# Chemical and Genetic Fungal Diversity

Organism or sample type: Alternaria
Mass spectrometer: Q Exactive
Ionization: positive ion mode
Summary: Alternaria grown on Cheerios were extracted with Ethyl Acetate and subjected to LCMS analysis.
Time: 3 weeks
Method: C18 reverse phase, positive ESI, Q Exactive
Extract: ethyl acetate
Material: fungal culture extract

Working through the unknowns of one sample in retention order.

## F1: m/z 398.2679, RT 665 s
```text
{69.0698, 25} (C5H9+)
{71.0855, 21} (C5H11+)
{81.0698, 39} (C6H9+)
{95.0854, 46} (C7H11+)
{109.1011, 50} (C8H13+)
{135.1166, 44} (C10H15+)
{147.1166, 70} (C11H15+)
{149.1323, 25} (C11H17+)
{161.1321, 64} (C12H17+)
{168.1016, 64} (C9H14NO2+)
{175.1478, 28} (C13H19+)
{200.0915, 100}
{380.2581, 40} (C25H34NO2+ (loss of H2O))
{398.2682, 79} (precursor)
```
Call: Ion formula probably C25H36NO3+.

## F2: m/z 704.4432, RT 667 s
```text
{57.0701, 11} (C4H9+)
{71.0855, 11} (C5H11+)
{190.1225, 7} (C12H16NO+)
{245.1166, 6} (C15H17O3+)
{286.1428, 16} (C17H20NO3+)
{304.1533, 10} (C17H22NO4+)
{322.1643, 19} (C17H24NO5+)
{350.1577, 9} (C16H25NNaO6+)
{350.1932, 13} (C17H29NNaO5+)
{434.2897, 10} (C25H40NO5+)
{439.2041, 6} (C19H32N2NaO8+)
{462.2852, 13} (C26H40NO6+)
{495.2640, 10}
{704.4410, 100} (precursor)
```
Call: Tentatively Enniatin A, CCC(C)C1C(=O)OC(C(C)C)C(=O)N(C)C(C(C)CC)C(=O)OC(C(C)C)C(=O)N(C)C(C(C)CC)C(=O)OC(C(C)C)C(=O)N1C or a related isomer (C36H63N3O9, [M+Na]+). Likely class: Peptidomimetics. A better scan would help confirm this.
Structure candidates for C36H63N3O9 [M+Na]+, most likely first: Enniatin A, CCC(C)C1C(=O)OC(C(C)C)C(=O)N(C)C(C(C)CC)C(=O)OC(C(C)C)C(=O)N(C)C(C(C)CC)C(=O)OC(C(C)C)C(=O)N1C (0.56) | Enniatin A2, CCC(C)C1C(=O)OC(C(C)C)C(=O)N(C)C(C(C)CC)C(=O)OC(C(C)C)C(=O)N(C)C(CC(C)C)C(=O)OC(C(C)C)C(=O)N1C (0.06) | Enniatin C, CC(C)CC1C(=O)OC(C(C)C)C(=O)N(C)C(CC(C)C)C(=O)OC(C(C)C)C(=O)N(C)C(CC(C)C)C(=O)OC(C(C)C)C(=O)N1C (0.05) | not listed (0.33)

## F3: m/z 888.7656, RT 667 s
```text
{67.0542, 65} (C5H7+)
{81.0698, 100} (C6H9+)
{93.0697, 44} (C7H9+)
{95.0853, 91} (C7H11+)
{107.0854, 36} (C8H11+)
{109.1011, 52} (C8H13+)
{121.1009, 40}
{135.1165, 33} (C10H15+)
{149.1322, 36} (C11H17+)
{261.2206, 66} (C18H29O+)
{573.4869, 48} (C37H65O4+)
{575.5020, 48} (C37H67O4+)
{597.4864, 63}
{853.7250, 45} (C55H97O6+ (loss of H2O + NH3))
```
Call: Ion formula probably C55H102NO7+.

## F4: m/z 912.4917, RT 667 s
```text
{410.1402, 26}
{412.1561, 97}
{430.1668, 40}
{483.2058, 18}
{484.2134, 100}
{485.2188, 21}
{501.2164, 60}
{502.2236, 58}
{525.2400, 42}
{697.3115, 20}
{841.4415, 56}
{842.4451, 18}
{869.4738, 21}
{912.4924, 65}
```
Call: Formula: undetermined. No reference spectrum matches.

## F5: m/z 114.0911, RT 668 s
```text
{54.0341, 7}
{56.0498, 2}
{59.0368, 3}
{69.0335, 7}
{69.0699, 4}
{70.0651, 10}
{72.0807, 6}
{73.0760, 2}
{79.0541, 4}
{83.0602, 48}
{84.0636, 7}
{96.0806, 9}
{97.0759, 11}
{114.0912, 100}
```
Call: Ion C6H12NO+, likely [M+H]+ of C6H11NO; structure open.

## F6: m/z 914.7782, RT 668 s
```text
{67.0542, 20} (C5H7+)
{81.0698, 30} (C6H9+)
{83.0853, 17} (C6H11+)
{89.0595, 33}
{95.0853, 27} (C7H11+)
{121.1010, 16}
{133.0857, 19}
{309.2780, 100} (C20H37O2+)
{310.2820, 20}
{413.1592, 20}
{485.2161, 22}
{502.2207, 18}
{503.2245, 18}
{843.4474, 23}
```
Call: Ion C57H104NO7+, likely [M+NH4]+ of C57H100O7; structure open.

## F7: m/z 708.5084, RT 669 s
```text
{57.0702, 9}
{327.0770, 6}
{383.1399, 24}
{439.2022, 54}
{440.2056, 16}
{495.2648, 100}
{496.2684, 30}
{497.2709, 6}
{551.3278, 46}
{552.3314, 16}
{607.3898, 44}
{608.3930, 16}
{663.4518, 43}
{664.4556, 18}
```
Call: Precursor loses C2H7N to 663.4518. Low-mass fragments fit 57.0702 C4H9+. Tentative formulas, best first: C46H66N3O3+ (score 0.10, explains 58%). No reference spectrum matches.

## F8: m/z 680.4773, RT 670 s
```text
{57.0701, 9} (C4H9+)
{383.1396, 23} (C22H24O4P+)
{439.2021, 55} (C26H32O4P+)
{440.2056, 10}
{465.1312, 7}
{495.2649, 100} (C30H40O4P+)
{496.2683, 18}
{551.3278, 43} (C34H48O4P+)
{552.3318, 10}
{607.3896, 31} (C38H56O4P+ (loss of C4H11N))
{608.3938, 9}
{609.2614, 6}
{663.4518, 27} (C42H64O4P+ (loss of NH3))
{664.4553, 8}
```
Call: Likely Tris(2,4-di-tert-butylphenyl)phosphate, CC(C)(C)c1ccc(OP(=O)(Oc2ccc(C(C)(C)C)cc2C(C)(C)C)Oc2ccc(C(C)(C)C)cc2C(C)(C)C)c(C(C)(C)C)c1 (C42H63O4P, [M+NH4]+). Likely class: Organic phosphoric acids and derivatives.
Structure candidates for C42H63O4P [M+NH4]+, most likely first: Tris(2,4-di-tert-butylphenyl)phosphate, CC(C)(C)c1ccc(OP(=O)(Oc2ccc(C(C)(C)C)cc2C(C)(C)C)Oc2ccc(C(C)(C)C)cc2C(C)(C)C)c(C(C)(C)C)c1 (0.86) | not listed (0.14)
